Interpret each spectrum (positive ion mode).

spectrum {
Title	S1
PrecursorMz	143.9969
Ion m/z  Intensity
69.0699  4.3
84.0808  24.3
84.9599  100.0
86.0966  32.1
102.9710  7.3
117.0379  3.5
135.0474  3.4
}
No annotation. Eluted at 0.2 min.

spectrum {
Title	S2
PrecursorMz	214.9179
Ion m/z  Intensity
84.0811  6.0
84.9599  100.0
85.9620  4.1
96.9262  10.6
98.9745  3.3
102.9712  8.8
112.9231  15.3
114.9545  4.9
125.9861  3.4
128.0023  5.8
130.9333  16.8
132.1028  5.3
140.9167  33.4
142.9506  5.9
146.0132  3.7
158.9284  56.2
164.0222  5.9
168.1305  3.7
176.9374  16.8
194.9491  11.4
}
Likely inorganic or metal-containing ion. Confidence 0.80. Eluted at 0.2 min.

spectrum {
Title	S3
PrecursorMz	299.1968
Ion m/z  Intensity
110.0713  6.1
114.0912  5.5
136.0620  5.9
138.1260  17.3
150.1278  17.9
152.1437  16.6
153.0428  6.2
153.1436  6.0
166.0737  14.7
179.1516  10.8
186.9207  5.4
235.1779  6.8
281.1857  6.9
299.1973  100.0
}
Ion C15H27N2O4+, likely [M+H]+ of C15H26N2O4; structure open. Class: Quinolizidines. This scan alone may not settle the call. Confidence 0.91. Eluted at 0.4 min.
Ranked candidates for C15H26N2O4 [M+H]+: O=C(O)CCC(O)C(=O)NCC1CCCN2CCCCC12 (in silico) 0.14 | other 0.86
Peaks: 114.0912 C6H12NO+ | 150.1278 C10H16N+ | 152.1437 C10H18N+ | 153.0428 C7H7NO3+• | 166.0737 C8H10N2O2+• | 281.1857 C15H25N2O3+ loss of H2O | 299.1973 precursor

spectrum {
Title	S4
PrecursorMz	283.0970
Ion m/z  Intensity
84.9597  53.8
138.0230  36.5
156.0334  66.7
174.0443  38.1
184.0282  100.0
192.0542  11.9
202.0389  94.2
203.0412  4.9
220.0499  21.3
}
Likely calcium adduct ion: CaC11H19N2O4+. Confidence 0.78. Eluted at 0.5 min.

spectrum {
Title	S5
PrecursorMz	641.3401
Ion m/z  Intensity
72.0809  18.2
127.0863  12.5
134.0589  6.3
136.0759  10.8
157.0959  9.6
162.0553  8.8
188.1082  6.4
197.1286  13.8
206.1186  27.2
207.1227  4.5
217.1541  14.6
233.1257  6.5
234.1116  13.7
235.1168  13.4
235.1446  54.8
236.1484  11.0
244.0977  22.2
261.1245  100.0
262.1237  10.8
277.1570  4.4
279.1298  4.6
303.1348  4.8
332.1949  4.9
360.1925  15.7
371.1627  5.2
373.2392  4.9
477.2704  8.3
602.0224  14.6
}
By mass alone: 136.0759 C8H10NO+, 127.0863 C6H11N2O+, 72.0809 C4H10N+. Eluted at 2.8 min.

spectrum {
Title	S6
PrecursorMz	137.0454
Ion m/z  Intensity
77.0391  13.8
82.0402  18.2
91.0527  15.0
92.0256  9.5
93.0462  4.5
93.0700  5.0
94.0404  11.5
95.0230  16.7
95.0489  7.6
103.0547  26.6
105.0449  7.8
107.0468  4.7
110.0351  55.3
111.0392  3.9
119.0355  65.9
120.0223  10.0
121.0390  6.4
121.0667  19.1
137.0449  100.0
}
[M+H]+ of C5H4N4O, probably Hypoxanthine, Oc1ncnc2nc[nH]c12. Confidence 0.82. Eluted at 0.3 min.
Ranked candidates for C5H4N4O [M+H]+: Hypoxanthine, Oc1ncnc2nc[nH]c12 0.82 | Allopurinol, Oc1ncnc2n[nH]cc12 0.05 | other 0.13
Peaks: 82.0402 C3H4N3+ loss of C2HNO | 94.0404 C4H4N3+ loss of HNCO | 110.0351 C4H4N3O+ loss of HCN | 119.0355 C5H3N4+ loss of H2O | 137.0449 precursor

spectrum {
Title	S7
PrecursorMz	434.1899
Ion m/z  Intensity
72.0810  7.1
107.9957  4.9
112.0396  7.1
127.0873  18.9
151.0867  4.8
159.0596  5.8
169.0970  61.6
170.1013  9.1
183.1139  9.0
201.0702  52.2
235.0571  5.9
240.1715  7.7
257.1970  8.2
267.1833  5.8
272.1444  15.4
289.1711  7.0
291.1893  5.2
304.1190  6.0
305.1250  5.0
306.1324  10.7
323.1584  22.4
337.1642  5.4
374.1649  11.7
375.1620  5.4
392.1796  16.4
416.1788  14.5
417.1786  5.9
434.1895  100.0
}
Ion C17H32N5O4S2+, likely [M+H]+ of C17H31N5O4S2; structure open. Confidence 0.83. Eluted at 0.4 min.
Peaks: 72.0810 C4H10N+ | 112.0396 C5H6NO2+ | 127.0873 C6H11N2O+ | 151.0867 C8H11N2O+ | 159.0596 C6H11N2OS+ | 169.0970 C8H13N2O2+ | 183.1139 C9H15N2O2+ | 240.1715 C12H22N3O2+ | 257.1970 C12H25N4O2+ | 305.1250 C14H25O3S2+ | 392.1796 C15H30N5O3S2+ loss of C2H2O | 416.1788 C17H30N5O3S2+ loss of H2O | 434.1895 precursor

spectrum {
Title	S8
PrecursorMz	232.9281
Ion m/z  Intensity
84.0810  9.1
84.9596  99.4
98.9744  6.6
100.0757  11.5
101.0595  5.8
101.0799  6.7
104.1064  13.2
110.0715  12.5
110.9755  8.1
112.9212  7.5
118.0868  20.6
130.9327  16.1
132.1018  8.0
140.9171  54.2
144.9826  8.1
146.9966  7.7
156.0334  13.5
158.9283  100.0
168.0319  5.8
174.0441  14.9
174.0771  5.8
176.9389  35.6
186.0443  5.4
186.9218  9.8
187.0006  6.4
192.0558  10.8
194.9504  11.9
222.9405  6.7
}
Likely inorganic or metal-containing ion. Confidence 0.80. Eluted at 0.2 min.

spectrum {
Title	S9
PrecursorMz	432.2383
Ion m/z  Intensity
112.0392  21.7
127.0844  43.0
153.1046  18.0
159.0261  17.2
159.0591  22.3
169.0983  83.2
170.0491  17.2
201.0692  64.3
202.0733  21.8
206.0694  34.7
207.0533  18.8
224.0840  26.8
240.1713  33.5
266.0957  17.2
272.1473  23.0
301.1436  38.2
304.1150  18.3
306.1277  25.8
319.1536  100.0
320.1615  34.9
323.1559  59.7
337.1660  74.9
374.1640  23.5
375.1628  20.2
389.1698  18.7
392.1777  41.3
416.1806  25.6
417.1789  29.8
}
Ion formula probably C24H34NO6+. Eluted at 0.4 min.

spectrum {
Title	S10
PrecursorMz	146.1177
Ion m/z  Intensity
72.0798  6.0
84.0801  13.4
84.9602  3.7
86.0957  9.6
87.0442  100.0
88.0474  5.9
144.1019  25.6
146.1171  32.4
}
[M]+ of C7H16NO2; best candidate, uncertain: Acetylcholine, CC(=O)OCC[N+](C)(C)C. Confidence 0.57. Eluted at 0.2 min.
Ranked candidates for C7H16NO2 [M]+: Acetylcholine, CC(=O)OCC[N+](C)(C)C 0.57 | Deoxycarnitine, C[N+](C)(C)CCCC(=O)O 0.09 | other 0.34
Peaks: 84.0801 C5H10N+ loss of C2H6O2 | 86.0957 C5H12N+ loss of C2H4O2 | 87.0442 C4H7O2+ loss of C3H9N | 146.1171 precursor

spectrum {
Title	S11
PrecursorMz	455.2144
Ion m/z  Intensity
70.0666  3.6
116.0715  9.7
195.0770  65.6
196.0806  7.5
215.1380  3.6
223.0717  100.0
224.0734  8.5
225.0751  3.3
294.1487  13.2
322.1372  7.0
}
Ion formula probably C20H31N4O8+. The call may need more than this one scan. Confidence 0.61. Eluted at 1.2 min.
Peaks: 116.0715 C5H10NO2+ | 195.0770 C9H11N2O3+ | 223.0717 C10H11N2O4+ | 294.1487 C19H20NO2+

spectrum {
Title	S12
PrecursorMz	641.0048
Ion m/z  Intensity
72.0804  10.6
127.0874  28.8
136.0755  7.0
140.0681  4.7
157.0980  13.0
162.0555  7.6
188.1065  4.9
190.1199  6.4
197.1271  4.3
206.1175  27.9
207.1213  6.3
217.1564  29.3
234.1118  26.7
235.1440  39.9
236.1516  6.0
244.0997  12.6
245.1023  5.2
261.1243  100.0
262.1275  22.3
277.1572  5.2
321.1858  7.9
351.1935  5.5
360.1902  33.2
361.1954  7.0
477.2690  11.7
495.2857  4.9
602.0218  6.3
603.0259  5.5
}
By mass alone: 136.0755 C8H10NO+, 72.0804 C4H10N+. Eluted at 2.7 min.

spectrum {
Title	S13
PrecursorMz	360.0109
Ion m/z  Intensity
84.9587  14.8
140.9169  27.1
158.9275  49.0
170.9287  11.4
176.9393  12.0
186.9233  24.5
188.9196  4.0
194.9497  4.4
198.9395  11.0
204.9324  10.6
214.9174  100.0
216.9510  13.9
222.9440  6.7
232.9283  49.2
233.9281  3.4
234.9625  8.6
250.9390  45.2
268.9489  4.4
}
Likely inorganic or metal-containing ion. Confidence 0.80. Eluted at 0.2 min.

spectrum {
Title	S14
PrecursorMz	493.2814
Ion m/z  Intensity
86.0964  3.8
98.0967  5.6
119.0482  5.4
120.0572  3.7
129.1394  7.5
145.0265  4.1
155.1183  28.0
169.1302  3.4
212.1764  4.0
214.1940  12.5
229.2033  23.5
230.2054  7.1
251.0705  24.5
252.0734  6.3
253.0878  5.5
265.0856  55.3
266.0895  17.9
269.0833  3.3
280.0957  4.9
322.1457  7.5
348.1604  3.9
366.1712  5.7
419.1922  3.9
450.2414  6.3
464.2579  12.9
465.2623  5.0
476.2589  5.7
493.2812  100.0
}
[M+H]+ of C28H36N4O4; a weak lead is O=C1C2c3cc(ccc3OC2c2ccc(O)cc2)C2CC(O)=NCCCN1CCCCNCCCN2 or something close to it. Confidence 0.51. Eluted at 3.0 min.
Ranked candidates for C28H36N4O4 [M+H]+: O=C1C2c3cc(ccc3OC2c2ccc(O)cc2)C2CC(O)=NCCCN1CCCCNCCCN2 0.35 | O=C1CC2NCCCNCCCCN(CCCN1)C(=O)C=Cc1ccc(O)c(c1)Oc1ccc2cc1 0.12 | O=C1CC2NCCCNCCCCN(CCCN1)C(=O)C1c3c(cccc32)OC1c1ccc(O)cc1 0.11 | O=C1CC2NCCCCNCCCN(CCCN1)C(=O)C1c3cc2ccc3OC1c1ccc(O)cc1 0.06 | other 0.36
Peaks: 86.0964 C5H12N+ | 98.0967 C6H12N+ | 129.1394 C7H17N2+ | 155.1183 C8H15N2O+ | 212.1764 C11H22N3O+ | 229.2033 C11H25N4O+ | 251.0705 C16H11O3+ | 265.0856 C17H13O3+ | 348.1604 C22H22NO3+ | 366.1712 C22H24NO4+ | 493.2812 precursor

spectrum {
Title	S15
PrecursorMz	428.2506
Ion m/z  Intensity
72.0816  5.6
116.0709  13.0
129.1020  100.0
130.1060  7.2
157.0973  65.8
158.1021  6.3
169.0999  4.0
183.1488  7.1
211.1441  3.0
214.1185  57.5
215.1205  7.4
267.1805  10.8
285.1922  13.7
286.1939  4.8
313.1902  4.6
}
[M+H]+ of C19H33N5O6; a weak lead is CC(C)C(NC(=O)CN)C(=O)NCC(=O)NC(C(=O)N1CCCC1C(=O)O)C(C)C or something close to it. Class: Polypeptides. Confidence 0.61. Eluted at 2.6 min.
Ranked candidates for C19H33N5O6 [M+H]+: CC(C)C(NC(=O)CN)C(=O)NCC(=O)NC(C(=O)N1CCCC1C(=O)O)C(C)C 0.61 | other 0.39
Peaks: 72.0816 C4H10N+ | 116.0709 C5H10NO2+ | 129.1020 C6H13N2O+ | 157.0973 C7H13N2O2+ | 183.1488 C10H19N2O+ | 214.1185 C9H16N3O3+ | 267.1805 C12H27O6+ | 285.1922 C13H25N4O3+

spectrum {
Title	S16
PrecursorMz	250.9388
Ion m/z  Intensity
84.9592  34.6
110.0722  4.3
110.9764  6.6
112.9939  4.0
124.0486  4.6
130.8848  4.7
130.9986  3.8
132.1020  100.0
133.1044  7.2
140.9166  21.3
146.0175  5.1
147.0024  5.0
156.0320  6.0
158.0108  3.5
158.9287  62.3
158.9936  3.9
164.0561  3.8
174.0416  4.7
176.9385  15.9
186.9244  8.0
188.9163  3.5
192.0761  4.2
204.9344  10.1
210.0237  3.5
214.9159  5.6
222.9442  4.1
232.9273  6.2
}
Precursor loses CH2O2 to 204.9344, C2H2O3 to 176.9385. Eluted at 0.2 min.

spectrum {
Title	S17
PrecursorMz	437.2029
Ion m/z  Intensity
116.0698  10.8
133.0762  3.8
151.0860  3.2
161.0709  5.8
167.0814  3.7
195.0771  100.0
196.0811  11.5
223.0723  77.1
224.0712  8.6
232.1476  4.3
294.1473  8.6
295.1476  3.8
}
Ion formula probably C20H29N4O7+. Confidence 0.58. Eluted at 2.5 min.
Peaks: 116.0698 C5H10NO2+ | 161.0709 C9H9N2O+ | 195.0771 C9H11N2O3+ | 223.0723 C10H11N2O4+ | 224.0712 C14H10NO2+

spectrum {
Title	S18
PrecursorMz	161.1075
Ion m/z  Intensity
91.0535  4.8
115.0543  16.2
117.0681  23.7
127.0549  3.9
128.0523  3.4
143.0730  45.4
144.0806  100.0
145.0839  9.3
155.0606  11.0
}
[M+H]+ of C10H12N2, probably Tryptamine, NCCc1c[nH]c2ccccc12. Confidence 0.83. Eluted at 1.2 min.
Ranked candidates for C10H12N2 [M+H]+: Tryptamine, NCCc1c[nH]c2ccccc12 0.83 | other 0.17
Peaks: 91.0535 C7H7+ loss of C3H6N2 | 115.0543 C9H7+ loss of CH6N2 | 143.0730 C10H9N+• | 144.0806 C10H10N+ loss of NH3

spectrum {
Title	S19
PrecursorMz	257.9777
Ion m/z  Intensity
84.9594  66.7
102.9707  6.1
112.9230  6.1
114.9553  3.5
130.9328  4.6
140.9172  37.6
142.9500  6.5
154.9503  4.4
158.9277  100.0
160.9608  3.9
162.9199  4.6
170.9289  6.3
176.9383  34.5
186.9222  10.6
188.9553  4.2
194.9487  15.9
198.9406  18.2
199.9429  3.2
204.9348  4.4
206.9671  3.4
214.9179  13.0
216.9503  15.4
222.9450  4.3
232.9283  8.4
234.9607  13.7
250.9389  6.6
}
Likely inorganic or metal-containing ion. Confidence 0.80. Eluted at 0.2 min.

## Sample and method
Source: Acinonyx jubatus
Acquired on: maXis
Treatment: diet transition phase 2
Extract: 50% methanol
Method: C18 UHPLC, maXis Q-TOF, positive mode
Material: feces
Data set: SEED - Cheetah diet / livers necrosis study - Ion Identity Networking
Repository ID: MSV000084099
